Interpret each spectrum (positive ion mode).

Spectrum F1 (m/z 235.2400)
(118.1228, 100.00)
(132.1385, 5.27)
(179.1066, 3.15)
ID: The ion at 118.1228 would be the monomer if this is a proton-bound dimer. Low-mass fragments fit 132.1385 C7H18NO+, 118.1228 C6H16NO+. Retention time: 4063 s.

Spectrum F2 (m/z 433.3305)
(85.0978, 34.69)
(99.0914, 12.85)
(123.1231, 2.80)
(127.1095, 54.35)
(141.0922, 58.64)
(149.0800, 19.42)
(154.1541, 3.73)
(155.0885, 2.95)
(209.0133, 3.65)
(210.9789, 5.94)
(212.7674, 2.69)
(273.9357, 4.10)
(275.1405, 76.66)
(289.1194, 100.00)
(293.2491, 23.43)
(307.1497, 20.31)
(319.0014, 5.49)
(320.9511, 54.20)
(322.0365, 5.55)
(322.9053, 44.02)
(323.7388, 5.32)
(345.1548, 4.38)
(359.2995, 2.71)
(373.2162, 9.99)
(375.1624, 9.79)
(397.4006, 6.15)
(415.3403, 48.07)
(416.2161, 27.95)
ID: Ion formula probably C27H45O4+. Some main peaks are unassigned, so the spectrum may be mixed. Retention time: 4070 s.

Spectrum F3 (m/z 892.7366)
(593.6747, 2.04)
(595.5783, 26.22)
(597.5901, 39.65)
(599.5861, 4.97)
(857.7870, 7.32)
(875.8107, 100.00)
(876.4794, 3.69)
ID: Ion formula probably C57H98NO6+. Some main peaks are unassigned, so the spectrum may be mixed. Retention time: 4073 s.

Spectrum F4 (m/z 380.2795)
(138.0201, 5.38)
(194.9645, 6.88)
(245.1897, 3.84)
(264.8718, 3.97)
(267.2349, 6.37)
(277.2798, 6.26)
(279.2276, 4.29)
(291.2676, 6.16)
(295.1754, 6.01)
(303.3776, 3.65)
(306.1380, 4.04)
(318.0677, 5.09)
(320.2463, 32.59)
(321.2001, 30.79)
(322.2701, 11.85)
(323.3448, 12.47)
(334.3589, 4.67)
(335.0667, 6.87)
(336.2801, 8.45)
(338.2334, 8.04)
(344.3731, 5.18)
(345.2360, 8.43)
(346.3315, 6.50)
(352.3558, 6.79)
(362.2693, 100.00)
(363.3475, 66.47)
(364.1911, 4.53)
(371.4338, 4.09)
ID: Composition C22H38NO4+; not identified further. Retention time: 4076 s.

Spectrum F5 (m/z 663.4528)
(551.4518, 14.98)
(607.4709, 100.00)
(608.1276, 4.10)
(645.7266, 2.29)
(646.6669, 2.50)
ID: Composition C42H64O4P+; not identified further. This scan alone may not settle the call. Retention time: 4081 s.

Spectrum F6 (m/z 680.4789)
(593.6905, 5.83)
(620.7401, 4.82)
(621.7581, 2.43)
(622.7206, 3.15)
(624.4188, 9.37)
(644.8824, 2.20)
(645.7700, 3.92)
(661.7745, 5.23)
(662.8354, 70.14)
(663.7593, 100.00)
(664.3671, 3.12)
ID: Ion formula probably C42H67NO4P+. This ion alone may not settle the call. Retention time: 4084 s.

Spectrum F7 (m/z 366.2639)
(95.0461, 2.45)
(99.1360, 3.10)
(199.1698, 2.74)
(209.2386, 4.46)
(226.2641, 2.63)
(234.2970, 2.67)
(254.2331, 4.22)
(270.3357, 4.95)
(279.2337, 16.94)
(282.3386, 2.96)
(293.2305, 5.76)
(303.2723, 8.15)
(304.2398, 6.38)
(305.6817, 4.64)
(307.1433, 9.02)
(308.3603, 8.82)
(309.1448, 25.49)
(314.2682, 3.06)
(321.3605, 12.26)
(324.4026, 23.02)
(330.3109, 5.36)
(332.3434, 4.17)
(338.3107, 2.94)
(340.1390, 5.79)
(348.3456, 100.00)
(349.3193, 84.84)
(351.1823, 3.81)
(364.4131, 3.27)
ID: Ion formula probably C21H36NO4+. Some main peaks are unassigned, so the spectrum may be mixed. Retention time: 4089 s.

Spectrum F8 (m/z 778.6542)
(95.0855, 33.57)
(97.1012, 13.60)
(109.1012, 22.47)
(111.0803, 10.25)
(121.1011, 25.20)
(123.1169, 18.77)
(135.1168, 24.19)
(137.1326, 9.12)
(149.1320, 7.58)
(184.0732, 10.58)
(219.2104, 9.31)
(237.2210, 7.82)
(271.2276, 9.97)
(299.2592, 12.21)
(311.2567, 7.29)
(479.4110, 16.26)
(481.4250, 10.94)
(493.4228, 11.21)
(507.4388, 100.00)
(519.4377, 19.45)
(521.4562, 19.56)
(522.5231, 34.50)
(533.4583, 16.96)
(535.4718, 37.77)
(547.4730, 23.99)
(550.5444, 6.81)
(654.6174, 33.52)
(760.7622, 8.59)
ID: Low-mass fragments fit 149.1320 C11H17+, 137.1326 C10H17+, 135.1168 C10H15+, 123.1169 C9H15+, 121.1011 C9H13+, 109.1012 C8H13+, 97.1012 C7H13+, 95.0855 C7H11+. Retention time: 4089 s.

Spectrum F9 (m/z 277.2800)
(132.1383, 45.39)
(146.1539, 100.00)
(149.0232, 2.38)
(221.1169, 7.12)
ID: Not annotated. Retention time: 4091 s.

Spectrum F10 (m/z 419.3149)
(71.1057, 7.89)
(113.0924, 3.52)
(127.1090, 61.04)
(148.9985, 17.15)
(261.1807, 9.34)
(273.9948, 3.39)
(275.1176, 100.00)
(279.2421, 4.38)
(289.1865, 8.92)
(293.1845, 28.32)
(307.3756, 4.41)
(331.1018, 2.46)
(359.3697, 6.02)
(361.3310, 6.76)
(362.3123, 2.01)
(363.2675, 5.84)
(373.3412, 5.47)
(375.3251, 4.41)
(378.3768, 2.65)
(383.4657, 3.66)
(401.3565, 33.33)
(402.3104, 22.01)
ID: Composition C26H43O4+; not identified further. This scan alone may not settle the call. Some main peaks are unassigned, so the spectrum may be mixed. Retention time: 4094 s.

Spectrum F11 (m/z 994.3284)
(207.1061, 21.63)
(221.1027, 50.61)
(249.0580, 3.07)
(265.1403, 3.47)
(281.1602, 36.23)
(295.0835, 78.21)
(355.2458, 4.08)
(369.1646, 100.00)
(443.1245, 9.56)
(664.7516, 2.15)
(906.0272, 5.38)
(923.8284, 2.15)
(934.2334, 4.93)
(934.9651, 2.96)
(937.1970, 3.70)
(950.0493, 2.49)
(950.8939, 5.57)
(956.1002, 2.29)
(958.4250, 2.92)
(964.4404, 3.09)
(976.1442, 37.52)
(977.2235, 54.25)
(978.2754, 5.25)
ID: Reads as siloxane background ion. This scan alone may not settle the call. Confidence 0.93. Retention time: 4095 s.

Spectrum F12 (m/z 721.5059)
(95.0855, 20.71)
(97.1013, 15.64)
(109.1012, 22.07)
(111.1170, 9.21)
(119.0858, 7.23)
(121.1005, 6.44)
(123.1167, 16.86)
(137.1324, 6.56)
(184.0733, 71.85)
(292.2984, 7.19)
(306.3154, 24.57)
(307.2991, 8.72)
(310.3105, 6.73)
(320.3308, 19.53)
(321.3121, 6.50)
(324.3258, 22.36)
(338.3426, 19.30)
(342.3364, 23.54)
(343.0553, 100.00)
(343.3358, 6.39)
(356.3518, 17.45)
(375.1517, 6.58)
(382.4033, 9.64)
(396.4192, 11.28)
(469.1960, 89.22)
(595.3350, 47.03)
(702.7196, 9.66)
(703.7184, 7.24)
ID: Low-mass fragments fit 137.1324 C10H17+, 123.1167 C9H15+, 121.1005 C9H13+, 119.0858 C9H11+, 111.1170 C8H15+, 109.1012 C8H13+, 97.1013 C7H13+, 95.0855 C7H11+. Retention time: 4096 s.

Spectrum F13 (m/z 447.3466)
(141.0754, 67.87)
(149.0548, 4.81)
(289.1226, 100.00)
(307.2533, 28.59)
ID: Ion formula probably C28H47O4+. Some main peaks are unassigned, so the spectrum may be mixed. Retention time: 4100 s.

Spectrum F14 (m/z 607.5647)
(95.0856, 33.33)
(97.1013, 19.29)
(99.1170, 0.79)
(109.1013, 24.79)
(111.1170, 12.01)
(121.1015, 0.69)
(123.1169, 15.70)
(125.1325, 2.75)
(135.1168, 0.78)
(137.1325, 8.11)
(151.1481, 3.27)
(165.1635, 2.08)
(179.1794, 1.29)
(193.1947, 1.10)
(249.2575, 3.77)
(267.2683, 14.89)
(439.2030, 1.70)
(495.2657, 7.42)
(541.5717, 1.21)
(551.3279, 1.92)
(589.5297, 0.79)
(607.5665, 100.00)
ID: Composition C39H75O4+; not identified further. Class: Glycerolipids. Confidence 1.00. Retention time: 4102 s.
Peaks: 95.0856: C7H11+ | 97.1013: C7H13+ | 109.1013: C8H13+ | 111.1170: C8H15+ | 123.1169: C9H15+ | 125.1325: C9H17+ | 137.1325: C10H17+ | 151.1481: C11H19+ | 165.1635: C12H21+ | 249.2575: C18H33+ | 267.2683: C18H35O+ | 607.5665: precursor

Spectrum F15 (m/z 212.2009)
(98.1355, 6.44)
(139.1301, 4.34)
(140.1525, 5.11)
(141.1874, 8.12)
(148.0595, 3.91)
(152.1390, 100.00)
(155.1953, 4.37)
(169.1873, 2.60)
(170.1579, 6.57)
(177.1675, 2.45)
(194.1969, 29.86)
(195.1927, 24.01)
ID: Ion formula probably C13H26NO+. This scan alone may not settle the call. Some main peaks are unassigned, so the spectrum may be mixed. Retention time: 4108 s.

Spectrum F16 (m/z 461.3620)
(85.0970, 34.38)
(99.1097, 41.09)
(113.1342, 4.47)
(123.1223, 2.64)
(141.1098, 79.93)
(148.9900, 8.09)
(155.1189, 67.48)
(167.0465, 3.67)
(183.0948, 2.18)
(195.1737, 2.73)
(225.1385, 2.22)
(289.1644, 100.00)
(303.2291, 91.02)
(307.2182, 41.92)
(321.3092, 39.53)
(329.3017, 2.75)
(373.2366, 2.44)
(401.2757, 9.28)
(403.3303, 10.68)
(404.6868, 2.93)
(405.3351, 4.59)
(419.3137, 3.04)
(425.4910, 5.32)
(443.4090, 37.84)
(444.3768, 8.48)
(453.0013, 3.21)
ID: Ion formula probably C29H49O4+. This scan alone may not settle the call. Some main peaks are unassigned, so the spectrum may be mixed. Retention time: 4111 s.

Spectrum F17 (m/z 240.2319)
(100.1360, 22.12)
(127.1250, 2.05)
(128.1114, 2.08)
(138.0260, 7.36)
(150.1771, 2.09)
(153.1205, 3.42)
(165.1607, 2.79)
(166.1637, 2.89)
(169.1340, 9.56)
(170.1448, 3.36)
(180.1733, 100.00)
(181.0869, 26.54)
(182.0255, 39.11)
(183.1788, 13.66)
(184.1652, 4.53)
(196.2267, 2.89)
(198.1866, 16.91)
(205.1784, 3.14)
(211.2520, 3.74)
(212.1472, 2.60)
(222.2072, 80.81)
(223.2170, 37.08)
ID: Ion formula probably C15H30NO+. Some main peaks are unassigned, so the spectrum may be mixed. Retention time: 4114 s.

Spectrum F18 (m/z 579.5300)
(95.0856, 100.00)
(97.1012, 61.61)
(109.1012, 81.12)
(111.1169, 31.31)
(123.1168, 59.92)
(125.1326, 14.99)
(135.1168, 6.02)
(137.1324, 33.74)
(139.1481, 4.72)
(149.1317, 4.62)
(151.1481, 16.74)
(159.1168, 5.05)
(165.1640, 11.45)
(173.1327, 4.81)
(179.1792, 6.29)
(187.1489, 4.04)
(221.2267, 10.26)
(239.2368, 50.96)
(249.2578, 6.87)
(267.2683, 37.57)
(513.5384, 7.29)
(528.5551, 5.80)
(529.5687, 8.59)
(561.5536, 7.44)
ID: Tentative formulas, best first: C37H71O4+, score 0.23. Low-mass fragments fit 165.1640 C12H21+, 159.1168 C12H15+, 151.1481 C11H19+, 137.1324 C10H17+, 135.1168 C10H15+, 125.1326 C9H17+, 123.1168 C9H15+, 111.1169 C8H15+, 109.1012 C8H13+, 97.1012 C7H13+, 95.0856 C7H11+. Retention time: 4116 s.

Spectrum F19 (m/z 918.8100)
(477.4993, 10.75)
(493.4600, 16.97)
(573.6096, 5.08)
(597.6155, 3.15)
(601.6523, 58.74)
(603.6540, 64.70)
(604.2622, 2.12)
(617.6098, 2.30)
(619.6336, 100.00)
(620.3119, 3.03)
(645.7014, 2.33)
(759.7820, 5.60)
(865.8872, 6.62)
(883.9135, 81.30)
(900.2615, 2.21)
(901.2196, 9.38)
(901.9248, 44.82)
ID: Ion formula probably C57H108NO7+. This scan alone may not settle the call. Retention time: 4135 s.

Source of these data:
Source: Mus musculus; MERS coronavirus
Acquired on: LTQ Orbitrap Velos
Run details: material: lung; dose: 5x10^4 pfu; treatment: icMERS-CoV MA1 infection, 5x10^4 pfu; strain: C57BL/6J-hDPP4; method: lipidomics LC-MS/MS positive mode, LTQ Orbitrap Velos, HSS T3; time: day 7
Dataset: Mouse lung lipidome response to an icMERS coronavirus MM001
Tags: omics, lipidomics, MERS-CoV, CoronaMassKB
